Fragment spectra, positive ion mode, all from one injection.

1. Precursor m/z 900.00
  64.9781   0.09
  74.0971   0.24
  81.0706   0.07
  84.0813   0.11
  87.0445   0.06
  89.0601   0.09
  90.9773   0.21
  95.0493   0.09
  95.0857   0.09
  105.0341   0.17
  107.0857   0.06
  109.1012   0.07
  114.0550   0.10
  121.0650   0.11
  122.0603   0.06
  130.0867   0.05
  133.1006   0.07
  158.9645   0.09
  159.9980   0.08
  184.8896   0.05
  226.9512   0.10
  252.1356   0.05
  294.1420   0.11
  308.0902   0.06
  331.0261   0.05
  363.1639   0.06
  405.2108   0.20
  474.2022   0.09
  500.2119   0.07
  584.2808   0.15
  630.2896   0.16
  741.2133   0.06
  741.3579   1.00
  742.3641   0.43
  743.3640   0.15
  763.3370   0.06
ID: By mass alone: 130.0867 C6H12NO2+, 122.0603 C7H8NO+, 121.0650 C8H9O+, 114.0550 C5H8NO2+, 109.1012 C8H13+, 107.0857 C8H11+, 95.0857 C7H11+, 95.0493 C6H7O+, 89.0601 C4H9O2+, 87.0445 C4H7O2+, 84.0813 C5H10N+, 74.0971 C4H12N+. No confident formula. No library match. Observed at 9.6 min.

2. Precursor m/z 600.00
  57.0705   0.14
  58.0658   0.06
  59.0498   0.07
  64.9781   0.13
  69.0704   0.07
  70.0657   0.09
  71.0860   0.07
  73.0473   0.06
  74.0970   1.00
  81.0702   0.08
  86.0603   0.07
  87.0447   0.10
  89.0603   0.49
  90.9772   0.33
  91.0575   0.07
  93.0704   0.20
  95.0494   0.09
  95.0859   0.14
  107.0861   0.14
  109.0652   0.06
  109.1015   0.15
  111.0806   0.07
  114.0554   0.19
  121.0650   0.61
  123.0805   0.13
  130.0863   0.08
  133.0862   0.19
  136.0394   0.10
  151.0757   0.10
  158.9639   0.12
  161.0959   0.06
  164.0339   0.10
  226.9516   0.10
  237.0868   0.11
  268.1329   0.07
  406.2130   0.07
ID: By mass alone: 151.0757 C9H11O2+, 133.0862 C6H13O3+, 130.0863 C6H12NO2+, 123.0805 C8H11O+, 121.0650 C8H9O+, 114.0554 C5H8NO2+, 111.0806 C7H11O+, 109.1015 C8H13+, 109.0652 C7H9O+, 107.0861 C8H11+, 95.0859 C7H11+, 95.0494 C6H7O+, 93.0704 C7H9+, 89.0603 C4H9O2+, 87.0447 C4H7O2+, 86.0603 C4H8NO+, 81.0702 C6H9+, 74.0970 C4H12N+, 71.0860 C5H11+, 70.0657 C4H8N+, 69.0704 C5H9+, 58.0658 C3H8N+, 57.0705 C4H9+. Possible markers: 133.0862 (polyethylene glycol unit), 89.0603 (polyethylene glycol unit). No confident formula. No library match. Observed at 9.5 min.

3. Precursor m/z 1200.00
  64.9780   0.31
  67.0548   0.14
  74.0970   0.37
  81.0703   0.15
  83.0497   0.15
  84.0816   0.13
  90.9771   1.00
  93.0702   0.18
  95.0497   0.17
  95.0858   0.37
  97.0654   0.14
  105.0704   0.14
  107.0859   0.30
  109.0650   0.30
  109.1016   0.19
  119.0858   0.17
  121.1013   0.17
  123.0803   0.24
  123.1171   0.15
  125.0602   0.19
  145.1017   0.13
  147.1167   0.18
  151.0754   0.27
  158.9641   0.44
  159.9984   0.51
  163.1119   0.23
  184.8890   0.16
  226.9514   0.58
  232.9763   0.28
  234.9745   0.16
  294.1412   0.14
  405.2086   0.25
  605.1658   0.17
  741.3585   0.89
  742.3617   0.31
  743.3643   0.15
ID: By mass alone: 163.1119 C11H15O+, 147.1167 C11H15+, 145.1017 C11H13+, 125.0602 C7H9O2+, 123.1171 C9H15+, 123.0803 C8H11O+, 121.1013 C9H13+, 119.0858 C9H11+, 109.1016 C8H13+, 109.0650 C7H9O+, 107.0859 C8H11+, 105.0704 C8H9+, 97.0654 C6H9O+, 95.0858 C7H11+, 95.0497 C6H7O+, 93.0702 C7H9+, 83.0497 C5H7O+, 81.0703 C6H9+, 74.0970 C4H12N+, 67.0548 C5H7+. No confident formula. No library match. Observed at 9.6 min.

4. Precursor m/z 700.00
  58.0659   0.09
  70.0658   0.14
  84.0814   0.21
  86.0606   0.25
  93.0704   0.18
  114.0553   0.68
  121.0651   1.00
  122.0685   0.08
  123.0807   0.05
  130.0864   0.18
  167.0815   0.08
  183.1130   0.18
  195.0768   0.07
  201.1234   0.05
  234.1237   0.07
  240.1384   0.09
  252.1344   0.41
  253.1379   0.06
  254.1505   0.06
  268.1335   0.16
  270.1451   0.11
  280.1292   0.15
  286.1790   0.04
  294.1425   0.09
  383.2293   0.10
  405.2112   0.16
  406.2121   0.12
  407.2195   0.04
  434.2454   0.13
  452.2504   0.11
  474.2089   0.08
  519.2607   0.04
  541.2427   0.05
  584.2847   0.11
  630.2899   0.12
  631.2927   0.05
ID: By mass alone: 167.0815 C8H11N2O2+, 130.0864 C6H12NO2+, 121.0651 C8H9O+, 114.0553 C5H8NO2+, 93.0704 C7H9+, 86.0606 C4H8NO+, 84.0814 C5H10N+. Possible markers: 84.0814 (lysine or pipecolate immonium). No confident formula. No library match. Observed at 9.5 min.

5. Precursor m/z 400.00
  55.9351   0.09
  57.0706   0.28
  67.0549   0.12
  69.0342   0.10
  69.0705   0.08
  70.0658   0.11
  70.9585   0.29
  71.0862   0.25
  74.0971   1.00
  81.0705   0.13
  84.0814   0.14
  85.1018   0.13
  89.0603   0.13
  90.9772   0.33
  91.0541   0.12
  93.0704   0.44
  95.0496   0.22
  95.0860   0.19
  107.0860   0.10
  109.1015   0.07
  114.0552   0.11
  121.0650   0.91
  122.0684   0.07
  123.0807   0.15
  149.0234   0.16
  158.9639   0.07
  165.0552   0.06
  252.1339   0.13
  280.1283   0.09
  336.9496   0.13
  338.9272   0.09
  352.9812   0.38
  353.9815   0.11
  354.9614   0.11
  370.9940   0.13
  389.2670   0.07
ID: By mass alone: 123.0807 C8H11O+, 121.0650 C8H9O+, 114.0552 C5H8NO2+, 109.1015 C8H13+, 107.0860 C8H11+, 95.0860 C7H11+, 95.0496 C6H7O+, 93.0704 C7H9+, 91.0541 C7H7+, 89.0603 C4H9O2+, 85.1018 C6H13+, 84.0814 C5H10N+, 81.0705 C6H9+, 74.0971 C4H12N+, 70.0658 C4H8N+, 69.0705 C5H9+. No confident formula. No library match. Observed at 9.5 min.

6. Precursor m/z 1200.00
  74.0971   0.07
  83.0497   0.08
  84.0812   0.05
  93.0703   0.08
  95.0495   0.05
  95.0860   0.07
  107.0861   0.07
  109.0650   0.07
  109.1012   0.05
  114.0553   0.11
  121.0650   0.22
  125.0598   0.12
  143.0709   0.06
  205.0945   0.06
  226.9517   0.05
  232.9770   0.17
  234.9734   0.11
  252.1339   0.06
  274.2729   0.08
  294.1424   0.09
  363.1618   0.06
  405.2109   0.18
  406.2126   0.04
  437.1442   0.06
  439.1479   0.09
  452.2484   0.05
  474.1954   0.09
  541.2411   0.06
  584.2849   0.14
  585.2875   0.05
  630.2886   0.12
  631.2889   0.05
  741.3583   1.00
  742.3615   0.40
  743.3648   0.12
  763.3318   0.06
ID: By mass alone: 143.0709 C7H11O3+, 125.0598 C7H9O2+, 121.0650 C8H9O+, 114.0553 C5H8NO2+, 109.1012 C8H13+, 109.0650 C7H9O+, 107.0861 C8H11+, 95.0860 C7H11+, 95.0495 C6H7O+, 93.0703 C7H9+, 84.0812 C5H10N+, 83.0497 C5H7O+, 74.0971 C4H12N+. No confident formula. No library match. Observed at 9.6 min.

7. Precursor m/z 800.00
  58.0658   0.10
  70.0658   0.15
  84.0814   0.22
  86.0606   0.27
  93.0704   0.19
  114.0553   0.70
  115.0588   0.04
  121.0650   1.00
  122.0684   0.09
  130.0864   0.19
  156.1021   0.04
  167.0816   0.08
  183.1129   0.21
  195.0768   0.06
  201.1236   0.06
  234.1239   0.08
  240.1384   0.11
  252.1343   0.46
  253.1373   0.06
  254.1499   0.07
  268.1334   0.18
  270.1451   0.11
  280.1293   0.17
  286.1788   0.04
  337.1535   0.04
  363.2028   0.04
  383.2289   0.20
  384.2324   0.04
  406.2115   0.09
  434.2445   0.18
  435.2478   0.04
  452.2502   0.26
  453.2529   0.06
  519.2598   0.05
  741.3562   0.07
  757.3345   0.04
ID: By mass alone: 167.0816 C8H11N2O2+, 130.0864 C6H12NO2+, 121.0650 C8H9O+, 114.0553 C5H8NO2+, 93.0704 C7H9+, 86.0606 C4H8NO+, 84.0814 C5H10N+, 70.0658 C4H8N+. Possible markers: 84.0814 (lysine or pipecolate immonium), 70.0658 (proline immonium). No confident formula. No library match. Observed at 9.6 min.

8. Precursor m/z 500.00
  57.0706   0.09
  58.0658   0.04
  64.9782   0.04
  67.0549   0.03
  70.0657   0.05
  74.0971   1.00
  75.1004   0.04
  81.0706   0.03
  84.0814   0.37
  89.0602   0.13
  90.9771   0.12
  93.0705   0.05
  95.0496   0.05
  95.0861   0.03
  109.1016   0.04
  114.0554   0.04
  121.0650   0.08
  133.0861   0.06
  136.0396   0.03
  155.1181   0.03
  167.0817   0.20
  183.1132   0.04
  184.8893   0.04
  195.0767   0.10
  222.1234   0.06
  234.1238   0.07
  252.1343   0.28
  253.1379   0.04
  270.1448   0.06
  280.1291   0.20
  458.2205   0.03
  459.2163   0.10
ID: By mass alone: 167.0817 C8H11N2O2+, 133.0861 C6H13O3+, 121.0650 C8H9O+, 89.0602 C4H9O2+, 84.0814 C5H10N+, 74.0971 C4H12N+. Possible markers: 84.0814 (lysine or pipecolate immonium). No confident formula. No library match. Observed at 9.5 min.

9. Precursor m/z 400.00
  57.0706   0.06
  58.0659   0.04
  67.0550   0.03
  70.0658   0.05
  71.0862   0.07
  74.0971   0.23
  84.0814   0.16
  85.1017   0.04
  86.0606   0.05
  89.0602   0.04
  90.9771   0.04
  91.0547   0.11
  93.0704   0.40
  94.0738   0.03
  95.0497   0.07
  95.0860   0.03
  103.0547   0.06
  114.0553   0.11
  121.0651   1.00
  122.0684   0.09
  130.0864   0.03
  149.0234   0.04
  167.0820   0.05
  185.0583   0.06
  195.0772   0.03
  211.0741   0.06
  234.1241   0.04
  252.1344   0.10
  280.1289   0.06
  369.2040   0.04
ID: By mass alone: 167.0820 C8H11N2O2+, 121.0651 C8H9O+, 114.0553 C5H8NO2+, 103.0547 C8H7+, 95.0497 C6H7O+, 93.0704 C7H9+, 91.0547 C7H7+, 86.0606 C4H8NO+, 84.0814 C5H10N+, 74.0971 C4H12N+, 71.0862 C5H11+. Possible markers: 84.0814 (lysine or pipecolate immonium). No confident formula. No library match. Observed at 9.6 min.

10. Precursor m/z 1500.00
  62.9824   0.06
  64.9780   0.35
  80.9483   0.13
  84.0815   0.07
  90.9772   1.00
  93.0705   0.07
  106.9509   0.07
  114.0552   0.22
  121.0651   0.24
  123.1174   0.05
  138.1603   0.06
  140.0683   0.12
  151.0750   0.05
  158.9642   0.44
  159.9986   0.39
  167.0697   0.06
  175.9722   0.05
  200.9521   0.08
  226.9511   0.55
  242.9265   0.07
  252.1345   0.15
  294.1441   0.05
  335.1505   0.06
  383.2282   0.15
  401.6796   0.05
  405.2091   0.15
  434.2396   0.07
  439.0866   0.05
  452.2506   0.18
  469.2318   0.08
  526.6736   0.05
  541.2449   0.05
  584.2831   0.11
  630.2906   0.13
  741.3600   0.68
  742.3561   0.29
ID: By mass alone: 123.1174 C9H15+, 121.0651 C8H9O+, 114.0552 C5H8NO2+, 93.0705 C7H9+, 84.0815 C5H10N+. No confident formula. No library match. Observed at 9.6 min.

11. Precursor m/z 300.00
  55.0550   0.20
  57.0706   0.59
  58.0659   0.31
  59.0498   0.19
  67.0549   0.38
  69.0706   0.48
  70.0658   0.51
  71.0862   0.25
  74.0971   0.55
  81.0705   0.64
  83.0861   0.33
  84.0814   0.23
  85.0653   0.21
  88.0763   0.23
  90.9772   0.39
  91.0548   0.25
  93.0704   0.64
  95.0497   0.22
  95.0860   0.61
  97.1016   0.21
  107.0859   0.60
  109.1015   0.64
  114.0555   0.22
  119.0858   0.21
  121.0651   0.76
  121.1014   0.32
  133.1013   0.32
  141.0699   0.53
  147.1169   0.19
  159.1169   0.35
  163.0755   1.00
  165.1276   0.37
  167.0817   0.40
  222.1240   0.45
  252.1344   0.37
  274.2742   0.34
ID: By mass alone: 97.1016 C7H13+, 95.0860 C7H11+, 95.0497 C6H7O+, 93.0704 C7H9+, 91.0548 C7H7+, 88.0763 C4H10NO+, 85.0653 C5H9O+, 84.0814 C5H10N+, 83.0861 C6H11+, 81.0705 C6H9+, 74.0971 C4H12N+, 71.0862 C5H11+, 70.0658 C4H8N+. Possible markers: 91.0548 (benzyl or tropylium), 84.0814 (lysine or pipecolate immonium), 70.0658 (proline immonium). No confident formula. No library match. Observed at 9.6 min.

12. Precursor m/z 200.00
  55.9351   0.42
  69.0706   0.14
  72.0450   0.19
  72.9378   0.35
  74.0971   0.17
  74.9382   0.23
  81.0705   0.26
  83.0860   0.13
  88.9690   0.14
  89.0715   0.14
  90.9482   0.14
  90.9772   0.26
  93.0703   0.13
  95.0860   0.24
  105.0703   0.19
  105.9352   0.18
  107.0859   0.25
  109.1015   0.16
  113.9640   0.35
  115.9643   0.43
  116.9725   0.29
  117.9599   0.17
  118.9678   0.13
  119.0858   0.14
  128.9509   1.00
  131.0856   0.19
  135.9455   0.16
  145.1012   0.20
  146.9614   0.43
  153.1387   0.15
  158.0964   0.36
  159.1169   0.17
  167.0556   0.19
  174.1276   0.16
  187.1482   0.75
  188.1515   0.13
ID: Reads as inorganic or metal-containing ion. A better scan would help confirm this. (p = 0.78). Observed at 9.6 min.

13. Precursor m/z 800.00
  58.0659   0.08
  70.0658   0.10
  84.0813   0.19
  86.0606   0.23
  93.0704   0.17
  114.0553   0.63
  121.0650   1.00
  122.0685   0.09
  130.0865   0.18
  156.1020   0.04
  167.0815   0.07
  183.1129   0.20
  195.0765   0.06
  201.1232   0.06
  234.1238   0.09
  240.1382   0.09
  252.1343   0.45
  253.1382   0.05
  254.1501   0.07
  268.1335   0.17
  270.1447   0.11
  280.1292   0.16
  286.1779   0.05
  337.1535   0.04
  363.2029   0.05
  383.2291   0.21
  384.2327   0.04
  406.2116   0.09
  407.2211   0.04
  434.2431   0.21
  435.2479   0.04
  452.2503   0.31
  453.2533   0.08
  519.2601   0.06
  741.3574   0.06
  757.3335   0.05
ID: By mass alone: 167.0815 C8H11N2O2+, 130.0865 C6H12NO2+, 121.0650 C8H9O+, 114.0553 C5H8NO2+, 93.0704 C7H9+, 86.0606 C4H8NO+, 84.0813 C5H10N+, 70.0658 C4H8N+. Possible markers: 84.0813 (lysine or pipecolate immonium). No confident formula. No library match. Observed at 9.6 min.

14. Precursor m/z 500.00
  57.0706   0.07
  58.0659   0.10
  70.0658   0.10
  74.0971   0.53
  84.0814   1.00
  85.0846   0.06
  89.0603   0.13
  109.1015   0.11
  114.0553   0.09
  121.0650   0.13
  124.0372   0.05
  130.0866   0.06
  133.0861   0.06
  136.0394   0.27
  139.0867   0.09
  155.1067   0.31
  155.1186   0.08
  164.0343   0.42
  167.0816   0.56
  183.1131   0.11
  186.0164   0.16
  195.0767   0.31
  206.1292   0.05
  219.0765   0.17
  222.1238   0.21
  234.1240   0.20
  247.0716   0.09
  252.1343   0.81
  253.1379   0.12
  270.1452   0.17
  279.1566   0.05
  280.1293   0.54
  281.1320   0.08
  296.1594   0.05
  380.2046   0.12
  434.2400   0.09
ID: By mass alone: 167.0816 C8H11N2O2+, 155.1186 C8H15N2O+, 155.1067 C9H15O2+, 139.0867 C7H11N2O+, 133.0861 C6H13O3+, 130.0866 C6H12NO2+, 121.0650 C8H9O+, 114.0553 C5H8NO2+, 109.1015 C8H13+, 89.0603 C4H9O2+, 84.0814 C5H10N+, 74.0971 C4H12N+, 70.0658 C4H8N+. Possible markers: 84.0814 (lysine or pipecolate immonium). No confident formula. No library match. Observed at 9.6 min.

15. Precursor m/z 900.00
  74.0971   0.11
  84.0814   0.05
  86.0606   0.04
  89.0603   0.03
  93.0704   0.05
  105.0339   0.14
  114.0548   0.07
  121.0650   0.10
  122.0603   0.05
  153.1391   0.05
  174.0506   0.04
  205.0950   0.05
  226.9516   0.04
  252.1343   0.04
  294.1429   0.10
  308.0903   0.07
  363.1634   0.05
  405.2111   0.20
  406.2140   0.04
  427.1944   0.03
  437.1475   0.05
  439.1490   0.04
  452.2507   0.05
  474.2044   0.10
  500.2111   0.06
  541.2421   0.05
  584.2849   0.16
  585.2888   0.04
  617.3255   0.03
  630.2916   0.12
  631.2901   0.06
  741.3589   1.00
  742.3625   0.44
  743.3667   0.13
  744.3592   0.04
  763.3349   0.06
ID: By mass alone: 121.0650 C8H9O+, 114.0548 C5H8NO2+, 93.0704 C7H9+, 84.0814 C5H10N+, 74.0971 C4H12N+. No confident formula. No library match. Observed at 9.6 min.

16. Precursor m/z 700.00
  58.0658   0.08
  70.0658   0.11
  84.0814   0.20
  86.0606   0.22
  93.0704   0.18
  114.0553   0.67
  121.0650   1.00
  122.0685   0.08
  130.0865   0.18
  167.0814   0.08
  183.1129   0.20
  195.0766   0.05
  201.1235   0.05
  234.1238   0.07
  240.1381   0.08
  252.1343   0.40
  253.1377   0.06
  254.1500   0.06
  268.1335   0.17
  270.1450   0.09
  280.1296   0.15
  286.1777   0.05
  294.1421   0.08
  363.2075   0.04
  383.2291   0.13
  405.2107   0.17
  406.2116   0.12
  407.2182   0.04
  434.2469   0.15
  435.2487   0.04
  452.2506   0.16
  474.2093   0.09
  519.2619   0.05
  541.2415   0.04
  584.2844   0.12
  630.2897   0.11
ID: By mass alone: 167.0814 C8H11N2O2+, 130.0865 C6H12NO2+, 121.0650 C8H9O+, 114.0553 C5H8NO2+, 93.0704 C7H9+, 86.0606 C4H8NO+, 84.0814 C5H10N+, 70.0658 C4H8N+. Possible markers: 84.0814 (lysine or pipecolate immonium). No confident formula. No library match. Observed at 9.6 min.

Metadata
MS platform: Q Exactive HF
Study design: A mixture of natural product standards was analysed with three acquisition modes: data-dependent MS/MS, data-independent (SWATH) and all-ion fragmentation. The design compares acquisition methods with triplicate injections.
Preparation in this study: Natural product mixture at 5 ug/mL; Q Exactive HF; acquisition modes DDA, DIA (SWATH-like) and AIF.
Sample: run type: standard; dose: 5 ug/mL; method: data-independent acquisition (DIA/SWATH), Q Exactive HF; material: mixture of natural product standards
Data set: DDA, DIA and AIF comparison of a mixture of Natural Products.
